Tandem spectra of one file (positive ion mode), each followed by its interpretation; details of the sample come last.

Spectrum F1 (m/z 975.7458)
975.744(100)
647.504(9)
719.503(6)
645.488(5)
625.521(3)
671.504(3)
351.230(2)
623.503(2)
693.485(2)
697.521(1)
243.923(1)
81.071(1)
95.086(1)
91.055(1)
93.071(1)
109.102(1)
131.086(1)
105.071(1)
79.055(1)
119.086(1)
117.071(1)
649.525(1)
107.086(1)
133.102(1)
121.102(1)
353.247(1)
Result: The ion is C63H100NaO6+. Retention time: 16.1 min. CE 25.

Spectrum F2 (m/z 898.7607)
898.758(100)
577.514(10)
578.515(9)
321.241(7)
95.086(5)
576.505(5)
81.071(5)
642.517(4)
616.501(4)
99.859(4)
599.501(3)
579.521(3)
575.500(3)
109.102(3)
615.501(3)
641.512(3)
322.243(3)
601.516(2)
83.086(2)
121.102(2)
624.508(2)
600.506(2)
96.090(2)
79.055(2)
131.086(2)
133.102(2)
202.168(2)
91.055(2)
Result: Ion formula probably C55H102NaO7+. What was isolated is the M+1 isotope of that ion. Retention time: 16.1 min. CE 25.

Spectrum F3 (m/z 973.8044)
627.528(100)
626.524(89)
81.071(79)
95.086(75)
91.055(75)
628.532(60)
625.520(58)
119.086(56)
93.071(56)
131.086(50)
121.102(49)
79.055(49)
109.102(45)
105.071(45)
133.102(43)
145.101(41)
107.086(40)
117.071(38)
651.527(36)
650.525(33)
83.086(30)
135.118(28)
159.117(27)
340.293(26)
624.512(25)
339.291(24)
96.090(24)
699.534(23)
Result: The ion is C63H106NO6+. What was isolated is the M+1 isotope of that ion. Retention time: 16.1 min. CE 25.

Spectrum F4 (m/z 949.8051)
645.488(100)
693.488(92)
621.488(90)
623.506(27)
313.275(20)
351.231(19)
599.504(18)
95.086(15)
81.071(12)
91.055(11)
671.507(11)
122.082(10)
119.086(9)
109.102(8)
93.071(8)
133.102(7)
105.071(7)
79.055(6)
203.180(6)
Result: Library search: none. No formula scored well. Low-mass fragments fit 133.102 C10H13+, 122.082 C4H12NO3+, 119.086 C9H11+, 109.102 C8H13+, 105.071 C8H9+, 95.086 C7H11+, 93.071 C7H9+, 91.055 C7H7+, 81.071 C6H9+, 79.055 C6H7+. The spectrum may be mixed. Retention time: 16.1 min. CE 25.

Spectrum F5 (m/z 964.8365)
88.113(100) C5H14N+
575.505(6)
88.077(2)
291.234(1)
292.238(1)
Result: Ion formula probably C62H110NO6+. A better scan would help confirm this. Retention time: 16.1 min. CE 25.

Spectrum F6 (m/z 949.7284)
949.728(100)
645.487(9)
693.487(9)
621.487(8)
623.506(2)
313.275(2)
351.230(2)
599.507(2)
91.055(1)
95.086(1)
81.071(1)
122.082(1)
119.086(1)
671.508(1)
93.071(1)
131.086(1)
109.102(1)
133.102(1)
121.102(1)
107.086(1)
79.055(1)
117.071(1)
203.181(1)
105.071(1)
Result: The ion is C61H98NaO6+. Retention time: 16.1 min. CE 25.

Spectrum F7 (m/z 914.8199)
88.113(100) C5H14N+
577.522(2)
88.077(1)
Result: Ion formula probably C58H108NO6+. Retention time: 16.1 min. CE 25.

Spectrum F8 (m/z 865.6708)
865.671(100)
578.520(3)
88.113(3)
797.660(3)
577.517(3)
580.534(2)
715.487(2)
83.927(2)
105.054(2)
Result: The ion is C53H94KO6+. This ion alone may not settle the call. Retention time: 16.1 min. CE 25.

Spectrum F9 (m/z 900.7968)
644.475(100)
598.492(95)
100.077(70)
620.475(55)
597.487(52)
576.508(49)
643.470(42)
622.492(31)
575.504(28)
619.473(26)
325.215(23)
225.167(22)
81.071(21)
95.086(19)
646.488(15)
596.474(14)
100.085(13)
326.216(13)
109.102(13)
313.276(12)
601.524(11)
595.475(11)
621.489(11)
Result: Ion formula probably C57H104NO6+. What was isolated is the M+2 isotope of that ion. The spectrum may be mixed. Retention time: 16.1 min. CE 25.

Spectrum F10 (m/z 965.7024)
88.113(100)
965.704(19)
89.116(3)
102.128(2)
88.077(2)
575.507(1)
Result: The ion is C61H98KO6+. This ion alone may not settle the call. Some main peaks are unassigned, so the spectrum may be mixed. Retention time: 16.1 min. CE 25.

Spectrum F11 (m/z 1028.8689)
102.128(100) C6H16N+
85.102(4)
624.511(1)
Result: Ion formula probably C65H115NNaO6+. This ion alone may not settle the call. Retention time: 16.1 min. CE 25.

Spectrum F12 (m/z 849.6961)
849.696(100) C53H94NaO6+ precursor
595.472(7)
573.489(4) C35H66NaO4+
569.457(4) C35H62NaO4+
571.472(2)
593.457(2) C37H62NaO4+
547.473(2) C33H64NaO4+
621.487(2)
597.490(1)
81.071(1) C6H9+
95.086(1) C7H11+
549.491(1)
567.443(1) C35H60NaO4+
575.505(1) C35H68NaO4+
109.102(1) C8H13+
599.506(1)
83.086(1) C6H11+
123.117(1) C9H15+
135.118(1) C10H15+
237.222(1)
Result: The ion is C53H94NaO6+. Likely class: Glycerolipids. Retention time: 16.1 min. CE 25.

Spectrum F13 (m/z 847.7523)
575.496(100) C36H65NO4+•
576.500(81)
574.490(65)
549.481(60) C34H63NO4+•
550.485(49) C34H64NO4+
548.476(41)
573.484(35)
81.071(33) C6H9+
95.086(30) C7H11+
577.511(20) C36H67NO4+•
551.496(17)
601.513(17) C38H67NO4+•
547.471(16) C30H63N2O6+
109.102(16) C8H13+
83.086(16) C6H11+
578.516(16)
121.102(15)
602.514(15)
123.118(14) C9H15+
552.496(14)
572.477(14)
135.118(13) C10H15+
96.090(12)
122.105(10)
97.102(9) C7H13+
82.074(9)
238.225(9)
93.071(8) C7H9+
Result: Ion formula probably C52H99N2O6+. This ion alone may not settle the call. Retention time: 16.1 min. CE 25.

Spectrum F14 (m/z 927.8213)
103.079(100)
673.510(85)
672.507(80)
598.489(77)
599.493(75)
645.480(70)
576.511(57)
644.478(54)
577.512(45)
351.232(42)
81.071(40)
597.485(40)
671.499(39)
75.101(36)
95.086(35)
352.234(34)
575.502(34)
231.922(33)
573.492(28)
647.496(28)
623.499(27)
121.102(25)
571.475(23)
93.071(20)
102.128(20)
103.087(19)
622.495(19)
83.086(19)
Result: Ion formula probably C59H108NO6+. What was isolated is the M+1 isotope of that ion. The spectrum may be mixed. Retention time: 16.2 min. CE 25.

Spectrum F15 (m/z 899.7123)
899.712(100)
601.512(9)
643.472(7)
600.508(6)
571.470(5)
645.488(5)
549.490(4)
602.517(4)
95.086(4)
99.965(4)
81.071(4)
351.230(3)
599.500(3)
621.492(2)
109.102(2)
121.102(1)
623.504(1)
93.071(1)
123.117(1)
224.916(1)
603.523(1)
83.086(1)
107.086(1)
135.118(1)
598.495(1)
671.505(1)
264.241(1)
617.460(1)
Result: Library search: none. No formula scored well. Low-mass fragments fit 135.118 C10H15+, 123.117 C9H15+, 109.102 C8H13+, 107.086 C8H11+, 95.086 C7H11+, 93.071 C7H9+, 83.086 C6H11+, 81.071 C6H9+. Retention time: 16.2 min. CE 25.

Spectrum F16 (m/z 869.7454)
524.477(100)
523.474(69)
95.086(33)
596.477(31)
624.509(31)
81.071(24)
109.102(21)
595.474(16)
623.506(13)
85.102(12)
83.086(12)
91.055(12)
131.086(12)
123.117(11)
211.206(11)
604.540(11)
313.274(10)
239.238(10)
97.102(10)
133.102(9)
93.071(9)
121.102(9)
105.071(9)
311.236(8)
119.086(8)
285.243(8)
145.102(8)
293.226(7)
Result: The ion is C55H98NO6+. What was isolated is the M+1 isotope of that ion. Retention time: 16.2 min. CE 25.

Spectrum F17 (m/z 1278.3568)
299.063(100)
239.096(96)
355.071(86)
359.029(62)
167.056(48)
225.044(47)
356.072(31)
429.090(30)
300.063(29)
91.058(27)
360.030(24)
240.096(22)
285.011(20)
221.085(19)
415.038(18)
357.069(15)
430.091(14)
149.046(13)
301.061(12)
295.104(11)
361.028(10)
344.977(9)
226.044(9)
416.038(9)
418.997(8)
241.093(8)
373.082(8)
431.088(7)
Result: Likely siloxane background ion. Retention time: 16.2 min. CE 25.

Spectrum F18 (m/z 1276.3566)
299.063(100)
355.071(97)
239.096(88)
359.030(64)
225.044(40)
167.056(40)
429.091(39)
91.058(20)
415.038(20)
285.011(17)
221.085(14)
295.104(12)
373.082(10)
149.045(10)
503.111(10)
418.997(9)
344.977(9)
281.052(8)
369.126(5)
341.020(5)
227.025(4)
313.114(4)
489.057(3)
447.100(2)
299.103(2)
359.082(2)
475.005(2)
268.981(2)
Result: Likely siloxane background ion. Retention time: 16.2 min. CE 25.

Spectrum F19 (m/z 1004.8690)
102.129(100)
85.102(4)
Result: Ion formula probably C65H114NO6+. Retention time: 16.2 min. CE 25.

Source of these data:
Sample origin: Mus musculus
Instrument: Thermo Q Exactive Plus Orbitrap
Run details: genotype: LBP overexpression knock-in (LBP KI/KI); treatment: high-fat diet; method: positive mode, reversed phase C18; time: 16 weeks; material: liver; chromatography: Reversed phase; ACQUITY UPLC CSH C18 (100 x 2.1mm,1.7um)
Title: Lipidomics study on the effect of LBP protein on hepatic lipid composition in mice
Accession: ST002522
